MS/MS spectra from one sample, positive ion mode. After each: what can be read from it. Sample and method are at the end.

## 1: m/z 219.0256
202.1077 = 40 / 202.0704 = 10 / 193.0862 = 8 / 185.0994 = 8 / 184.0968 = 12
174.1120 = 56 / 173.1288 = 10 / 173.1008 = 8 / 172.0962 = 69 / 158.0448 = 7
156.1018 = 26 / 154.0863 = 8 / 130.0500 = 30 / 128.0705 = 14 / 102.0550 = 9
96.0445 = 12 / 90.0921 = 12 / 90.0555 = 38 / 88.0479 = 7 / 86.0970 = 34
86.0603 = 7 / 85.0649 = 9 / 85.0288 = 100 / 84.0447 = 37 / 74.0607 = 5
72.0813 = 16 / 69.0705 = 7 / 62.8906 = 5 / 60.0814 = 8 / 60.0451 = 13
Small ions: 85.0288 C4H5O2+, 60.0451 C2H6NO+. Often a marker: 85.0288 (the acylcarnitine marker); isomers are possible. RT = 104 s

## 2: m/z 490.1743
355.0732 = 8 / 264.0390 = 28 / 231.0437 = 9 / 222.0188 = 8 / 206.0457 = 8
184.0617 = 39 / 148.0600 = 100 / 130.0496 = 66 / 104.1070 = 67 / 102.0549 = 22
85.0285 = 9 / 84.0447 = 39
Small ions: 130.0496 C5H8NO3+, 104.1070 C5H14NO+, 102.0549 C4H8NO2+, 85.0285 C4H5O2+, 84.0447 C4H6NO+. Often a marker: 104.1070 (choline), 84.0447 (glutamate or glutamine fragment); isomers are possible. RT = 104 s

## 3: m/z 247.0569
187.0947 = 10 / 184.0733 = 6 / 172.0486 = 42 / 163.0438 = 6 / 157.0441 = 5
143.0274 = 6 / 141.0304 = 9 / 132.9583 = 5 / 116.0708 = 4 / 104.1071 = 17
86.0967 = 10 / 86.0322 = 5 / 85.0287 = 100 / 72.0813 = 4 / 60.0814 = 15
Small ions: 85.0287 C4H5O2+. Often a marker: 85.0287 (the acylcarnitine marker); isomers are possible. RT = 105 s

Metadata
Listed for the study as a whole: Bacteria, Fungi
Instrument: Q Exactive Plus
Study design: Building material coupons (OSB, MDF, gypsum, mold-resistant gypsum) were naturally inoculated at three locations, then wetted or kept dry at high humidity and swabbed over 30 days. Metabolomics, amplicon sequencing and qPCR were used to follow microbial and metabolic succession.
Material: building material coupon swab
Setting: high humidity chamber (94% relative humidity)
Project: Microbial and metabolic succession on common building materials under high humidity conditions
